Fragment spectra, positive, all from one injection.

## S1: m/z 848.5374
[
782.5760 = 12
781.5529 = 45
780.5513 = 61
722.4828 = 9
721.4723 = 27 "C40H68NO8P+•"
598.5018 = 16
597.4858 = 39
575.5137 = 15
172.0984 = 4 "C8H14NO3+"
146.9817 = 100 "C2H5NaO4P+"
133.0871 = 4
117.0924 = 4 "C6H13O2+"
95.0869 = 14
86.0970 = 38 "C5H12N+"
81.0713 = 11
]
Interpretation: Ion formula probably C45H80NNaO10P+. Another ion of the same compound would help confirm this. (p = 0.62). tR 434 s.

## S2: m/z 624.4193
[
608.3931 = 22
607.3902 = 45
552.3325 = 26
551.3281 = 65 "C34H48O4P+ loss of C4H11N"
497.2754 = 7
496.2685 = 43
495.2657 = 100 "C30H40O4P+"
495.2010 = 4
440.2060 = 20
439.2029 = 59 "C26H32O4P+"
384.1432 = 13
383.1410 = 43 "C22H24O4P+"
327.0780 = 21 "C18H16O4P+"
]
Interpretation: Ion formula probably C38H59NO4P+. (p = 0.64). tR 417 s.
Possible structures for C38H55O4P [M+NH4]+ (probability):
  CC(C)(C)c1ccc(OP(=O)(Oc2ccc(C(C)(C)C)cc2C(C)(C)C)Oc2ccc(C(C)(C)C)cc2C(C)(C)C)cc1 (in silico) (0.17)
  other (0.83)

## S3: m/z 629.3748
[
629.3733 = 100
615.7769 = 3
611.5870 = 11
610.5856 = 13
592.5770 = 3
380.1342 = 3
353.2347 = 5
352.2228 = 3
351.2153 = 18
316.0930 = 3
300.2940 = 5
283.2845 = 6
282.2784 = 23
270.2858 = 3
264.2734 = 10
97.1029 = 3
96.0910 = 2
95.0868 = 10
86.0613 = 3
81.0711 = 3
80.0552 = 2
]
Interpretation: Ion formula probably C38H55NaO4P+. Another ion of the same compound would help confirm this. tR 417 s.

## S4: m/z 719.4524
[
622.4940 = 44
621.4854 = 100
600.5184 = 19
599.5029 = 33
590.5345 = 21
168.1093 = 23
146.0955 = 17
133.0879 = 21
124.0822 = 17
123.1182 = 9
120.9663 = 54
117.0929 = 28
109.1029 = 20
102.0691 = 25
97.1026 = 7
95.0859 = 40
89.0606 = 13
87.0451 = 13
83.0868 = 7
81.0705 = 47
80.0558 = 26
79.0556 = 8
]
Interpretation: Low-mass fragments fit 95.0859 C7H11+, 89.0606 C4H9O2+, 81.0705 C6H9+. No formula scored well. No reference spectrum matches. tR 427 s.

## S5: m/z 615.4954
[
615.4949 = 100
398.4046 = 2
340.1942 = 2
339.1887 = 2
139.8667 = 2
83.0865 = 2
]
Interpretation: Ion formula probably C37H68NaO5+. This scan alone may not settle the call. tR 414 s.

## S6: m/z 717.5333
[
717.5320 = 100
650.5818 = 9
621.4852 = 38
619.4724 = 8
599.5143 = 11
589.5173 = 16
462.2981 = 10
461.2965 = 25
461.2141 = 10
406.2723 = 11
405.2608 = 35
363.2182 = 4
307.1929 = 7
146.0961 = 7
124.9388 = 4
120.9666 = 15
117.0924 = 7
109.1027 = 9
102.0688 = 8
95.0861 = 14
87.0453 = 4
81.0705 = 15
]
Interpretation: Low-mass fragments fit 95.0861 C7H11+, 81.0705 C6H9+. No formula scored well. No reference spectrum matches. tR 421 s.

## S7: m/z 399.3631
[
399.3621 = 93 "C28H47O+ (precursor)"
381.3520 = 12 "C28H45+ loss of H2O"
123.1184 = 6
123.0810 = 11 "C8H11O+"
110.0697 = 6
109.1028 = 8
109.0651 = 100 "C7H9O+"
97.1024 = 6 "C7H13+"
97.0653 = 98 "C6H9O+"
95.0861 = 13 "C7H11+"
83.0865 = 5 "C6H11+"
83.0503 = 6 "C5H7O+"
81.0707 = 12 "C6H9+"
]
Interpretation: [M+H]+ of C28H46O; best candidate, uncertain: campest-4-en-3-one, CC(C)C(C)CCC(C)C1CCC2C3CCC4=CC(=O)CCC4(C)C3CCC12C. (p = 0.69). tR 434 s.
Possible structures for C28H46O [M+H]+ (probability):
  campest-4-en-3-one, CC(C)C(C)CCC(C)C1CCC2C3CCC4=CC(=O)CCC4(C)C3CCC12C (0.69)
  CCC(C)CCCC(C)C1CCC2C3CCC4=CC(=O)CCC4(C)C3CCC12C (0.03)
  other (0.28)

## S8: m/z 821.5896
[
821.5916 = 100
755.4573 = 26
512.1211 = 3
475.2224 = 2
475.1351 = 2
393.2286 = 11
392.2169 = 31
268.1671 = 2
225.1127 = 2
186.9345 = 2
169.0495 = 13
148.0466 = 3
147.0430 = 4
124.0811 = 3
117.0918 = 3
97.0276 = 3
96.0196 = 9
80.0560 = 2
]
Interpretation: Low-mass fragments fit 117.0918 C6H13O2+, 96.0196 C3H2N3O+. No formula scored well. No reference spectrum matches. tR 416 s.

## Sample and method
Organism or sample type: Zea mays
Acquired on: Q-Exactive
Method: Q-Exactive LC-MS/MS
Health: healthy
Study: 3D-Maize I
